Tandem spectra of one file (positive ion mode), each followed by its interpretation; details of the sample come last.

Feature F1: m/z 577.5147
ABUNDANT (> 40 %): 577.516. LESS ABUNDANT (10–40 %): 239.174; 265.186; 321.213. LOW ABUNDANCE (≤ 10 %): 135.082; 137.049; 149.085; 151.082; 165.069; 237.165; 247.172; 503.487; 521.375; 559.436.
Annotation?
Ion formula C37H69O4+; adduct and structure open. This scan alone may not settle the call. RT 1875 s.

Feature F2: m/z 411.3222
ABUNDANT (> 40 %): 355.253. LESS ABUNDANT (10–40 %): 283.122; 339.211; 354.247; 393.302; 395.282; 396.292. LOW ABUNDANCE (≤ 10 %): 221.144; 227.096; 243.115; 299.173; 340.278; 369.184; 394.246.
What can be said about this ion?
Ion formula probably C28H43O2+. This scan alone may not settle the call. Much of the strong signal is not assigned to this ion. RT 1906 s.

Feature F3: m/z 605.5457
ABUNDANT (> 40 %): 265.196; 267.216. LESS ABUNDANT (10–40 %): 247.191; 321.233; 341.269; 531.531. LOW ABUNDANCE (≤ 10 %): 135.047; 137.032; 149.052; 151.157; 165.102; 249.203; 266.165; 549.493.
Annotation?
Ion formula probably C39H73O4+. This scan alone may not settle the call. RT 1869 s.

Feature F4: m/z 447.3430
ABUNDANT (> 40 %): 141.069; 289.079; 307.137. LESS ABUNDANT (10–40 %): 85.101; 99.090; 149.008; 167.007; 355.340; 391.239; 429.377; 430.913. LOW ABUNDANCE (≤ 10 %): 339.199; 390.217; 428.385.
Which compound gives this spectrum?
Ion formula probably C28H47O4+. Much of the strong signal is not assigned to this ion. RT 1882 s.

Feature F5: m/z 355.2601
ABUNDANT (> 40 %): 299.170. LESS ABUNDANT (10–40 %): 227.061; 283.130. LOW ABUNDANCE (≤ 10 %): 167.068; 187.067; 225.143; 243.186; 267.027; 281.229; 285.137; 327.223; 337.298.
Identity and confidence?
Ion formula probably C24H35O2+. This scan alone may not settle the call. Much of the strong signal is not assigned to this ion. RT 1904 s.

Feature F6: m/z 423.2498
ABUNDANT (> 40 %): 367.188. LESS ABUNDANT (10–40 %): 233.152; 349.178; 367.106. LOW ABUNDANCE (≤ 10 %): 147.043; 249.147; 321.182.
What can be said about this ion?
Mass differences fit C4H8 to 367.188. Formula candidates: C27H35O4+ (78% of fragment height). Assuming C27H35O4+: main product ions: 367.188 C23H27O4+, 349.178 C23H25O3+, 233.152 C15H21O2+, 147.043 C9H7O2+. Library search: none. RT 1876 s.

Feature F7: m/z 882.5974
ABUNDANT (> 40 %): 622.519; 864.592 [C45H87NO12P+ (H2O lost)]. LESS ABUNDANT (10–40 %): 283.052; 600.638 [C42H82N+]; 621.558 [C43H73O2+]; 623.518 [C38H71O6+]; 627.507 [C37H72O5P+]; 683.682; 697.520 [C40H73O9+]; 724.533 [C42H77O7P+•]; 772.572; 795.520; 846.702; 865.487.
Identity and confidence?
Ion formula probably C45H89NO13P+. This ion alone may not settle the call. Estimated probability 0.82. RT 1886 s.

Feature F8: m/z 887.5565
ABUNDANT (> 40 %): 627.545. LESS ABUNDANT (10–40 %): 282.962; 605.562 [C43H73O+]. LOW ABUNDANCE (≤ 10 %): 341.284; 343.204; 603.295; 645.566; 869.562; 870.630.
Which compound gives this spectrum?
A weak lead: PI 38:4, C47H83O13P, [M+H]+. This scan alone may not settle the call. Estimated probability 0.68. RT 1892 s.

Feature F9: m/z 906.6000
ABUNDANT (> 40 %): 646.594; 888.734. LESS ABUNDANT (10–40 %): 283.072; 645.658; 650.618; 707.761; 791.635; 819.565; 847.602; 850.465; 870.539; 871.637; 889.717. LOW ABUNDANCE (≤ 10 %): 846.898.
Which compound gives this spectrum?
Ion formula probably C47H89NO13P+. Much of the strong signal is not assigned to this ion. RT 1896 s.

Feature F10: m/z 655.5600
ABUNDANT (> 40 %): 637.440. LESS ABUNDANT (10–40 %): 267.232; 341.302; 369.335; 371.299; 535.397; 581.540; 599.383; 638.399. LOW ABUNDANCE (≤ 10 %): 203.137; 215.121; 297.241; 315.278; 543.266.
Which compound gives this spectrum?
Ion formula C43H75O4+; adduct and structure open. This scan alone may not settle the call. Much of the strong signal is not assigned to this ion. RT 1860 s.

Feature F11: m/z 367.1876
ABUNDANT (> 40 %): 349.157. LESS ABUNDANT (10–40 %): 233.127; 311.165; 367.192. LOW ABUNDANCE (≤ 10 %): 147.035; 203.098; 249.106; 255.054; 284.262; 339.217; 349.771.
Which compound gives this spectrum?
Ion formula C23H27O4+; adduct and structure open. This scan alone may not settle the call. Much of the strong signal is not assigned to this ion. RT 1876 s.

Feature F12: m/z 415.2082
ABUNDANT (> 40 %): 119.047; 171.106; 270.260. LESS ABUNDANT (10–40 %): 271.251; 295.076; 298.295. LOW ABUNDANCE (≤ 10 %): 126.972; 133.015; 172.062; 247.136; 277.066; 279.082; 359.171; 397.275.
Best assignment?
Ion formula probably C24H31O6+. This scan alone may not settle the call. RT 1856 s.

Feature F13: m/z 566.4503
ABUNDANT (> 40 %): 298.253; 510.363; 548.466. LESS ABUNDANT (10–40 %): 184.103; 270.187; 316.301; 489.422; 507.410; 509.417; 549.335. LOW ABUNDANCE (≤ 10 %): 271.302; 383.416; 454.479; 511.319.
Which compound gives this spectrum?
Ion formula C30H65NO6P+; adduct and structure open. This scan alone may not settle the call. RT 1910 s.

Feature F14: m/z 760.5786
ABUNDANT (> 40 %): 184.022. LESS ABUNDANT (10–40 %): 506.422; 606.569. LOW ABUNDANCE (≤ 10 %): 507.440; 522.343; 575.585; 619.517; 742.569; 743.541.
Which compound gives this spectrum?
Ion formula C42H83NO8P+; adduct and structure open. This scan alone may not settle the call. RT 1904 s.

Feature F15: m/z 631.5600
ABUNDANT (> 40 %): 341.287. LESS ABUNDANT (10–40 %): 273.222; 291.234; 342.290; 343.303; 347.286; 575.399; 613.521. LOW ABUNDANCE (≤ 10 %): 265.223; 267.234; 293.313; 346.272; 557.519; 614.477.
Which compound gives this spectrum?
Ion formula C41H75O4+; adduct and structure open. This scan alone may not settle the call. RT 1902 s.

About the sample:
Species: Homo sapiens
Acquired on: LTQ Orbitrap Velos
Preparation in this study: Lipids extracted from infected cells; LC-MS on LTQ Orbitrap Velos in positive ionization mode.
Run details: strain: 2B4; material: cells; dose: MOI 5; treatment: icSARS-CoV delta ORF6 mutant infection; time: 12 h post-infection; method: lipidomics, positive ionization, LTQ Orbitrap Velos
Project: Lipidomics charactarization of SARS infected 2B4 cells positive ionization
